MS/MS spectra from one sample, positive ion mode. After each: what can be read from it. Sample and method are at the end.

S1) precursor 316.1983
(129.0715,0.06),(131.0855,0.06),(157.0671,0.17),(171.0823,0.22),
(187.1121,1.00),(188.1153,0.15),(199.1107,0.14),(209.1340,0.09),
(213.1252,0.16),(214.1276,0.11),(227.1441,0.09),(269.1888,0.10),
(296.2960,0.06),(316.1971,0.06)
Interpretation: Tentatively CC(C)c1ccc2c(c1)C(=O)CC1C(C)(C(=O)O)CCCC21C (C20H26O3, [M+H]+). Likely class: Prenol lipids. What was isolated is the M+1 isotope of that ion. Retention 454 s.

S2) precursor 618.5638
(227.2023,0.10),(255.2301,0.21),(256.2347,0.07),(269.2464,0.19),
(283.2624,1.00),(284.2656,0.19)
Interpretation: Ion C36H76NO6+, likely [M+NH4]+ of C36H72O6; structure open. Likely class: Fatty Acyls. Retention 708 s.
Peak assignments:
  227.2023 C14H27O2+
  255.2301 C16H31O2+
  269.2464 C17H33O2+
  283.2624 C18H35O2+
Possible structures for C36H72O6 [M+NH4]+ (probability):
  2-[2-[2-(2-dodecoxyethoxy)ethoxy]ethoxy]ethyl hexadecanoate, CCCCCCCCCCCCCCCC(=O)OCCOCCOCCOCCOCCCCCCCCCCCC, p=26%
  CCCCCCCCCCCCCCCCCCCCCCCCCCCC(=O)OCCOCCOCCOCCO (in silico), p=9%
  other, p=65%

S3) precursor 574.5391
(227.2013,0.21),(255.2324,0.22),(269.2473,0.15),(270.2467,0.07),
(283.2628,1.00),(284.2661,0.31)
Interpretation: Ion C34H72NO5+, likely [M+NH4]+ of C34H68O5; structure open. Likely class: Fatty Acyls. Retention 743 s.
Peak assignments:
  227.2013 C14H27O2+
  255.2324 C16H31O2+
  269.2473 C17H33O2+
  283.2628 C18H35O2+
Possible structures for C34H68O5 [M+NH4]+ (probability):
  2-[2-(2-tetradecoxyethoxy)ethoxy]ethyl tetradecanoate, CCCCCCCCCCCCCCOCCOCCOCCOC(=O)CCCCCCCCCCCCC, p=22%
  2-[2-(2-dodecoxyethoxy)ethoxy]ethyl hexadecanoate, CCCCCCCCCCCCCCCC(=O)OCCOCCOCCOCCCCCCCCCCCC, p=13%
  CCCCCCCCCCCCCCCCCCCCCCCCCCCC(=O)OCCOCCOCCO (in silico), p=9%
  other, p=56%

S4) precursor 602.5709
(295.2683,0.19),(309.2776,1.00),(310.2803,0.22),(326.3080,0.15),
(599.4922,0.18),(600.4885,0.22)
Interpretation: Candidate ion formulas, none certain: C36H76NO5+ 0.36. Retention 744 s.

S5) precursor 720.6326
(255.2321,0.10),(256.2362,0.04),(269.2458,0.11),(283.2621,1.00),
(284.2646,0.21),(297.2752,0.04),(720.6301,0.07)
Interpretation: Tentatively CCCCCCCCCCCCCCCC(=O)OCCOCCOCCOCCOCCOCCOCCCCCCCCCCCCC or a related isomer (C41H82O8, [M+NH4]+). Retention 747 s.
Peak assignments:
  255.2321 C16H31O2+
  269.2458 C17H33O2+
  283.2621 C18H35O2+
  297.2752 C19H37O2+
  720.6301 precursor

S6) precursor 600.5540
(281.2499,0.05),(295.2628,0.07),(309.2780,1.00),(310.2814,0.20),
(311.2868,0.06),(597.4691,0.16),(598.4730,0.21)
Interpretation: Best ion formula, uncertain: C36H74NO5+. Retention 750 s.
Peak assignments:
  281.2499 C18H33O2+
  295.2628 C19H35O2+
  309.2780 C20H37O2+

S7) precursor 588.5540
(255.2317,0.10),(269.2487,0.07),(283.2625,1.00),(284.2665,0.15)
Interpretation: Tentatively 2-[2-(2-tridecoxyethoxy)ethoxy]ethyl hexadecanoate, CCCCCCCCCCCCCCCC(=O)OCCOCCOCCOCCCCCCCCCCCCC or a related isomer (C35H70O5, [M+NH4]+). A better scan would help confirm this. Retention 803 s.
Peak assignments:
  255.2317 C16H31O2+
  269.2487 C17H33O2+
  283.2625 C18H35O2+
Possible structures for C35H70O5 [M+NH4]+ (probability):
  2-[2-(2-tridecoxyethoxy)ethoxy]ethyl hexadecanoate, CCCCCCCCCCCCCCCC(=O)OCCOCCOCCOCCCCCCCCCCCCC, p=31%
  other, p=69%

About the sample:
Organism listed for the study: Homo sapiens
Acquired on: maXis
Health: no asthma
Material: child mattress dust
Project: Mattress Dust
MassIVE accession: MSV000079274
